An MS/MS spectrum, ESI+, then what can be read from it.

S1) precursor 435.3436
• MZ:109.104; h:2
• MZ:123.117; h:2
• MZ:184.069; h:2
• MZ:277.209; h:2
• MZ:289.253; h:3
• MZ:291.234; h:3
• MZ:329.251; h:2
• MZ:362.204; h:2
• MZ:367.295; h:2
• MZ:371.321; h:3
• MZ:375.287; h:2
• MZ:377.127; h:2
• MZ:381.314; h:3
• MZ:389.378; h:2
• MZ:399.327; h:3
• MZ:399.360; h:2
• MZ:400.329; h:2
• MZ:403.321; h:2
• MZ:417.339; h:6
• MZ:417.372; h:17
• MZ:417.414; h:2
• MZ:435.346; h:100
Small ions: 123.117 C9H15+. Formula: undetermined. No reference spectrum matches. Elutes at 198 s.

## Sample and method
Preparation in this study: Serum lipid extraction.
Run type: pooled QC
Method: LC-QTOF positive mode
Project: Metabolomics Workbench ST000688 - GNPS - Biomarkers for different types of Multiple Scelerosis (MS) (BMS vs SPMS lipidomics)
Tags: Metabolomics Workbench, ST000688, MS analysis
